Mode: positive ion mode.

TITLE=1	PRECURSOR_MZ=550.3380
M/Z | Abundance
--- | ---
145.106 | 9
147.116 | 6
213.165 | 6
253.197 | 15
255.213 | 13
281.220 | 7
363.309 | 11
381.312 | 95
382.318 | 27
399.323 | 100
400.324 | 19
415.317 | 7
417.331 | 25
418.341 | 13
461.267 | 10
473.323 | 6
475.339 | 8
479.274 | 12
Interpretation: The ion is C27H52NO8S+. RT 4.5 min.

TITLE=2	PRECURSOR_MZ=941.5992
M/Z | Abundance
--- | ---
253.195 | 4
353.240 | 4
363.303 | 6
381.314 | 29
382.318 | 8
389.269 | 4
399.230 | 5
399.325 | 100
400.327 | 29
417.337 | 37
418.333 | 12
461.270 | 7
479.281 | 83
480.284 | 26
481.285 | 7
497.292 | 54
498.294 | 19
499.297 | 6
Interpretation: Ion formula probably C51H86N2NaO12+. Another ion of the same compound would help confirm this. RT 4.5 min.
Annotated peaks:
- 353.240 C17H34N2NaO4+

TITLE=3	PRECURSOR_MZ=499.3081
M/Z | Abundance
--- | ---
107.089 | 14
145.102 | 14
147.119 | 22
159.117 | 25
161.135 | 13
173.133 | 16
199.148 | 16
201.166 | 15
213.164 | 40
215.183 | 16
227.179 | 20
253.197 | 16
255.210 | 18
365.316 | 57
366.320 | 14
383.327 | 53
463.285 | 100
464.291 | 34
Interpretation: Ion formula probably C27H47O6S+. RT 5.3 min.
Annotated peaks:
- 463.285 C27H43O4S+ (2 H2O lost)
- 255.210 C19H27+
- 253.197 C19H25+
- 227.179 C17H23+
- 215.183 C13H27S+
- 213.164 C16H21+
- 199.148 C15H19+
- 173.133 C13H17+
- 161.135 C9H21S+
- 159.117 C12H15+
- 147.119 C11H15+
- 145.102 C11H13+

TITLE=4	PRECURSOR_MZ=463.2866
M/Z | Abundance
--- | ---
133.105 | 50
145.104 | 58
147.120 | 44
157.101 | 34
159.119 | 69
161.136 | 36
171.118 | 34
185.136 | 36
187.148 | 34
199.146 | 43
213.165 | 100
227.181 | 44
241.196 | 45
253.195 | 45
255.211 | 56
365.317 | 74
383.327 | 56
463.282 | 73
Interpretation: No annotation. RT 5.3 min.

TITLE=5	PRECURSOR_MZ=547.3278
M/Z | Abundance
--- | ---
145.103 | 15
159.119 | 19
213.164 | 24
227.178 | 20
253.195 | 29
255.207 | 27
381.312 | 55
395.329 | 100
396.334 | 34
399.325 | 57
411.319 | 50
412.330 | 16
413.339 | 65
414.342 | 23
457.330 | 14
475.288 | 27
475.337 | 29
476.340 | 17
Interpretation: The ion is C28H51O8S+. Much of the strong signal is not assigned to this ion. RT 4.6 min.

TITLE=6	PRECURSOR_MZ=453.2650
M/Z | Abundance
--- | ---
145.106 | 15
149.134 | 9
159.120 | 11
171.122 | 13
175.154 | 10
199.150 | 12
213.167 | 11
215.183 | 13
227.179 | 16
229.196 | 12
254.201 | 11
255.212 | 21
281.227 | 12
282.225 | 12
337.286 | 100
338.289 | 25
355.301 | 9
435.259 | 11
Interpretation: Ion C25H41O5S+, likely [M+H-2H2O]+ of C25H44O7S; structure open. RT 4.6 min.
Chance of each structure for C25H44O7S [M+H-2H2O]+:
- CC(CCC(C)C1CCC2C3C(O)CC4CC(O)CCC4(C)C3CC(O)C12C)OS(=O)(=O)O (in silico) 16%
- something else 84%
Annotated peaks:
- 435.259 C25H39O4S+ (H2O lost)
- 355.301 C25H39O+ (H2O4S lost)
- 281.227 C21H29+ (C4H12O5S lost)
- 255.212 C19H27+ (C6H14O5S lost)
- 229.196 C17H25+
- 227.179 C17H23+
- 215.183 C13H27S+
- 199.150 C15H19+
- 175.154 C10H23S+
- 171.122 C10H19S+
- 159.120 C9H19S+
- 149.134 C11H17+
- 145.106 C8H17S+

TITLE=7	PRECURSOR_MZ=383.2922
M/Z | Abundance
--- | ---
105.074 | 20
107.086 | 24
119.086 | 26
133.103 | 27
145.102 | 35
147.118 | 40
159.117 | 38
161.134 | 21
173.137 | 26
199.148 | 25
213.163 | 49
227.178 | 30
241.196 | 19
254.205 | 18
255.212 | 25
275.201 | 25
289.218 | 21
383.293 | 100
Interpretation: Ion formula probably C26H39O2+. Another ion of the same compound would help confirm this. RT 5.5 min.
Annotated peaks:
- 383.293 C26H39O2+ (precursor)
- 289.218 C19H29O2+ (C7H10 lost)
- 275.201 C18H27O2+ (C8H12 lost)
- 255.212 C19H27+ (C7H12O2 lost)
- 241.196 C18H25+ (C8H14O2 lost)
- 227.178 C17H23+ (C9H16O2 lost)
- 213.163 C16H21+ (C10H18O2 lost)
- 199.148 C15H19+ (C11H20O2 lost)
- 161.134 C12H17+
- 159.117 C12H15+
- 147.118 C11H15+
- 145.102 C11H13+
- 119.086 C9H11+
- 107.086 C8H11+

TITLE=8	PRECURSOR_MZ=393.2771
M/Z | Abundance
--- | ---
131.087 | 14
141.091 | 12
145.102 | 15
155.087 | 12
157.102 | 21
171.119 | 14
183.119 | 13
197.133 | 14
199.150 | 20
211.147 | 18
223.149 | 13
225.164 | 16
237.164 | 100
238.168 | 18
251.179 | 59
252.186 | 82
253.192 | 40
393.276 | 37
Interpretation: Ion formula probably C27H37O2+. Possibly formed in the source. RT 5.5 min.
Annotated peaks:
- 393.276 C27H37O2+ (precursor)
- 251.179 C19H23+ (C8H14O2 lost)
- 237.164 C18H21+ (C9H16O2 lost)
- 225.164 C17H21+ (C10H16O2 lost)
- 223.149 C17H19+ (C10H18O2 lost)
- 199.150 C15H19+ (C12H18O2 lost)
- 197.133 C15H17+ (C12H20O2 lost)
- 183.119 C14H15+
- 171.119 C13H15+
- 157.102 C12H13+
- 155.087 C12H11+
- 145.102 C11H13+
- 141.091 C8H13O2+
- 131.087 C10H11+

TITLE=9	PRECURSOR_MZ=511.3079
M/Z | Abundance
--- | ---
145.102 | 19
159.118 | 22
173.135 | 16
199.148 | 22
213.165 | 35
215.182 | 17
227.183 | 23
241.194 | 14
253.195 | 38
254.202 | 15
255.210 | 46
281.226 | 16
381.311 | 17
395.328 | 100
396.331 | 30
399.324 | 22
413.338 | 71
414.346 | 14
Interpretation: Ion C28H47O6S+, likely [M+H-2H2O]+ of C28H50O8S; structure open. RT 4.7 min.
Annotated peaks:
- 399.324 C27H43O2+ (CH4O4S lost)
- 281.226 C21H29+
- 255.210 C19H27+
- 253.195 C19H25+
- 241.194 C18H25+
- 213.165 C16H21+
- 199.148 C15H19+
- 173.135 C10H21S+
- 159.118 C12H15+
- 145.102 C11H13+

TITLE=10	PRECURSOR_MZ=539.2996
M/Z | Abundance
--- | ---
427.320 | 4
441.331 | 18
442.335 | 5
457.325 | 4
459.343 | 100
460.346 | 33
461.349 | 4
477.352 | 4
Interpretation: Ion C27H48NaO7S+, likely [M+Na]+ of C27H48O7S; structure open. RT 5.3 min.
Annotated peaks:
- 459.343 C27H48NaO4+ (SO3 lost)
- 441.331 C27H46NaO3+ (H2O4S lost)

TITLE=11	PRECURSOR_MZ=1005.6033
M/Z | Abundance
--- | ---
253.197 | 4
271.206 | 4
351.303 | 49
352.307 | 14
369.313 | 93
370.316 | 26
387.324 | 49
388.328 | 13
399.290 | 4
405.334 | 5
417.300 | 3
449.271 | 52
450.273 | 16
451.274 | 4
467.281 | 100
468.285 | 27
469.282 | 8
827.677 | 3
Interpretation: Ion formula probably C52H93O14S2+. Another ion of the same compound would help confirm this. RT 4.8 min.
Annotated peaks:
- 405.334 C26H45O3+
- 387.324 C26H43O2+
- 369.313 C26H41O+
- 351.303 C26H39+
- 253.197 C19H25+

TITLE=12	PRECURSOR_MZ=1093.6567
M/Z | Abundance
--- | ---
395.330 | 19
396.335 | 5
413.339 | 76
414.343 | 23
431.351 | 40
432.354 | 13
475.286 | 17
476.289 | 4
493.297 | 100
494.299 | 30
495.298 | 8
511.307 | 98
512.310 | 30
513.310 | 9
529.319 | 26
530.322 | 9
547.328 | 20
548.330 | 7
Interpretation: Ion C56H101O16S2+, likely [2M+H]+ of C28H50O8S; structure open. Another ion of the same compound would help confirm this. RT 5.1 min.
Annotated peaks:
- 431.351 C28H47O3+
- 413.339 C28H45O2+
- 395.330 C28H43O+

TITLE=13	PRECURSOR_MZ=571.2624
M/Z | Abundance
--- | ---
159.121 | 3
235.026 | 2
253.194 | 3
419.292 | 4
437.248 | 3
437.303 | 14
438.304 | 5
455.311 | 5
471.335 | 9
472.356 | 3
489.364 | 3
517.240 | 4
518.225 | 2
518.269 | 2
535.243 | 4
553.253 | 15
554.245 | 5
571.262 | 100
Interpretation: Losses from the precursor: H2O to 553.253, 2 H2O to 535.243. RT 4.6 min.

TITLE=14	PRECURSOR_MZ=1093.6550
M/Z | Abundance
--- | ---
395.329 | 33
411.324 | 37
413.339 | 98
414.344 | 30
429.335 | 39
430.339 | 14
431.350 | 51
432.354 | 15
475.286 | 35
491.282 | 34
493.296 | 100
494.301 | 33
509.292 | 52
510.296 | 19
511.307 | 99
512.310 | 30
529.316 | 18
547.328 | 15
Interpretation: Ion formula probably C56H101O16S2+. Another ion of the same compound would help confirm this. RT 4.7 min.
Annotated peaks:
- 431.350 C28H47O3+
- 429.335 C28H45O3+
- 413.339 C28H45O2+
- 411.324 C28H43O2+
- 395.329 C28H43O+

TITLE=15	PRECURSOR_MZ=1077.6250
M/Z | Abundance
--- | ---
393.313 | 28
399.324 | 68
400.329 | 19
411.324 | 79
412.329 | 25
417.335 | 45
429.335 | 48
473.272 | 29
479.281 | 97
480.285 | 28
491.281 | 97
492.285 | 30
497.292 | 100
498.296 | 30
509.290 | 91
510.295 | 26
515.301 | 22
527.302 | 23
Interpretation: Ion formula probably C54H97N2O15S2+. Another ion of the same compound would help confirm this. RT 4.8 min.

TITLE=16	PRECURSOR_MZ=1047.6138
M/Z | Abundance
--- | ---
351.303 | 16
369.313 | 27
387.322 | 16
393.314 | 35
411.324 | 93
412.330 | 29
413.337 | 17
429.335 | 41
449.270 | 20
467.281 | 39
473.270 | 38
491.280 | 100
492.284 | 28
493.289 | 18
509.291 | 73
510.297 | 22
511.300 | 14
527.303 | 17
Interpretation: Ion formula probably C54H95O15S2+. Another ion of the same compound would help confirm this. RT 4.8 min.
Annotated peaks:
- 429.335 C28H45O3+
- 411.324 C28H43O2+
- 393.314 C28H41O+
- 369.313 C26H41O+
- 351.303 C26H39+

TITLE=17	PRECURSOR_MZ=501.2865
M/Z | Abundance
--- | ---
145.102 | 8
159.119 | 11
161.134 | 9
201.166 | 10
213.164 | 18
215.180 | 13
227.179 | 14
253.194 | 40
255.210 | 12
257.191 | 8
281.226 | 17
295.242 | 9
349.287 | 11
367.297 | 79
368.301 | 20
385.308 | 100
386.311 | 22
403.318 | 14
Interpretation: The ion is C26H45O7S+. Much of the strong signal is not assigned to this ion. RT 4.2 min.

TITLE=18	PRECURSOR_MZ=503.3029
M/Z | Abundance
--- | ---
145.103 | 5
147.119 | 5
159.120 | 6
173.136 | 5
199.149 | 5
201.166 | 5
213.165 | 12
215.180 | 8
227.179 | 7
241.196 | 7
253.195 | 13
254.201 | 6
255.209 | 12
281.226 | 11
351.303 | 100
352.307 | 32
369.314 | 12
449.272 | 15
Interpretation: Ion C26H47O7S+, likely [M+H]+ of C26H46O7S; structure open. Much of the strong signal is not assigned to this ion. RT 4.9 min.

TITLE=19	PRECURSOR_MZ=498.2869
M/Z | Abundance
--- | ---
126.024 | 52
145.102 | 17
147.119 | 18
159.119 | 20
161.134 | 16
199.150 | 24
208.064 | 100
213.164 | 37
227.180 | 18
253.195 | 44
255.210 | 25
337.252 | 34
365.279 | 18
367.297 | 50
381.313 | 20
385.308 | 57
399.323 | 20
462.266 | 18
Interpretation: The ion is C26H44NO6S+. Class: Steroids and steroid derivatives. RT 4.1 min.
Chance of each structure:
- CC(CCC(=O)NCCS(=O)(=O)O)C1C(O)CC2C3C(O)CC4CC(O)CCC4(C)C3CCC21C as [M+H-H2O]+ 20%
- CC(CCC(=O)NCCS(=O)(=O)O)C1CCC2C3=CCC4CC(O)CCC4(C)C3CC(O)C21C as [M+H]+ (in silico) 3%
- something else 77%
Annotated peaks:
- 462.266 C26H40NO4S+ (2 H2O lost)
- 337.252 C24H33O+ (C2H11NO5S lost)
- 255.210 C19H27+
- 253.195 C19H25+
- 227.180 C17H23+
- 213.164 C16H21+
- 208.064 C7H14NO4S+
- 199.150 C15H19+
- 161.134 C12H17+
- 159.119 C12H15+
- 147.119 C8H19S+
- 145.102 C11H13+

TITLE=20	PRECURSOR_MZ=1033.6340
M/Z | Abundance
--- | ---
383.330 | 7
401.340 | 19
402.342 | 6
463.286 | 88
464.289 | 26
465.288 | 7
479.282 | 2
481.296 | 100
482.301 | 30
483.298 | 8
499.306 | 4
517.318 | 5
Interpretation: Ion formula probably C54H97O14S2+. RT 5.3 min.
Annotated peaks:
- 401.340 C27H45O2+
- 383.330 C27H43O+

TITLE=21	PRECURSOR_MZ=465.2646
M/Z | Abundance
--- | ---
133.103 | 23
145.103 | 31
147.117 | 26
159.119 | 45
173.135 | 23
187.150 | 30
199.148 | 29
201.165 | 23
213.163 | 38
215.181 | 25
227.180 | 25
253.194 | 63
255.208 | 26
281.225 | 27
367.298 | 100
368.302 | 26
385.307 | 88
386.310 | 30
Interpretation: Ion C26H41O5S+, likely [M+H-2H2O]+ of C26H44O7S; structure open. RT 4.2 min.
Chance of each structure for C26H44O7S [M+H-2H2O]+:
- C=CC(CCC(C)C1CCC2C3C(O)CC4CC(O)CCC4(C)C3CC(O)C12C)OS(=O)(=O)O (in silico) 7%
- CC(CC=CCCOS(=O)(=O)O)C1CCC2C3C(O)CC4CC(O)CCC4(C)C3CC(O)C12C (in silico) 3%
- something else 90%
Annotated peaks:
- 367.298 C26H39O+ (H2O4S lost)
- 281.225 C21H29+ (C5H12O5S lost)
- 253.194 C19H25+
- 227.180 C17H23+
- 215.181 C16H23+
- 213.163 C16H21+
- 201.165 C15H21+
- 199.148 C15H19+
- 187.150 C14H19+
- 173.135 C10H21S+
- 159.119 C12H15+
- 147.117 C11H15+
- 145.103 C11H13+
- 133.103 C7H17S+

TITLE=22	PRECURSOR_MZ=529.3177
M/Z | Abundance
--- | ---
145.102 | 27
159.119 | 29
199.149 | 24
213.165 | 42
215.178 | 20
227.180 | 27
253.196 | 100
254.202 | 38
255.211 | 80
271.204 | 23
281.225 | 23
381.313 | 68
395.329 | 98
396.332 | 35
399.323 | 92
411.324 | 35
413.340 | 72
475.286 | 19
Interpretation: Ion formula probably C28H49O7S+. RT 4.7 min.
Annotated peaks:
- 475.286 C28H43O4S+ (3 H2O lost)
- 381.313 C27H41O+ (CH8O6S lost)
- 281.225 C21H29+
- 271.204 C19H27O+
- 255.211 C19H27+
- 253.196 C19H25+
- 227.180 C17H23+
- 215.178 C16H23+
- 213.165 C16H21+
- 199.149 C15H19+
- 159.119 C12H15+
- 145.102 C11H13+

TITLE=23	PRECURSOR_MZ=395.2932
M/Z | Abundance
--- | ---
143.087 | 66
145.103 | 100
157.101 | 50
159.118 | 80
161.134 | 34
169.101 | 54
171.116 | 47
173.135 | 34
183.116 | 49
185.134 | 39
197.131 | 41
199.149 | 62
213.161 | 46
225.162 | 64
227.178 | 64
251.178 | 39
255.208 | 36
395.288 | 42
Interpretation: The ion is C27H39O2+. This scan alone may not settle the call. RT 5.5 min.
Annotated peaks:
- 251.178 C19H23+ (C8H16O2 lost)
- 227.178 C17H23+ (C10H16O2 lost)
- 199.149 C15H19+ (C12H20O2 lost)
- 197.131 C15H17+ (C12H22O2 lost)
- 185.134 C14H17+
- 183.116 C14H15+
- 171.116 C13H15+
- 169.101 C13H13+
- 161.134 C12H17+
- 159.118 C12H15+
- 157.101 C12H13+
- 145.103 C11H13+
- 143.087 C11H11+

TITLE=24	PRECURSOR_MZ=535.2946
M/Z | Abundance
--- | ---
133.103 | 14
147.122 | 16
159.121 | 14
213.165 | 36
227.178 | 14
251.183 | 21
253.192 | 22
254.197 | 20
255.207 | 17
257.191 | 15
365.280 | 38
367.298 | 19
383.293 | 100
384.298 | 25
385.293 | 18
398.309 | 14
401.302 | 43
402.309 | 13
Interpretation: Ion formula probably C26H47O9S+. Much of the strong signal is not assigned to this ion. RT 4.1 min.

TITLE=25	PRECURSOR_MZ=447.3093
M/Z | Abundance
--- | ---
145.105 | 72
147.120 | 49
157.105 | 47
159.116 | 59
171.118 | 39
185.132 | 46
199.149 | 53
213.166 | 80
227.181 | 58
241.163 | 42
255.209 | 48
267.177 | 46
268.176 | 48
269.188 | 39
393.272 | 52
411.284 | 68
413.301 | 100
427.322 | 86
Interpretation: Ion formula probably C27H43O5+. RT 5.4 min.

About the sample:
Source given for the study: animalia
MS platform: maXis
Preparation in this study: Bile extracts, positive mode LC-MS/MS on a Bruker maXis instrument.
This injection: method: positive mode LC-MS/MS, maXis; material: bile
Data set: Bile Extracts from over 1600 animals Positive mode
Tags: Bile Acids, Animals, Bile Salts
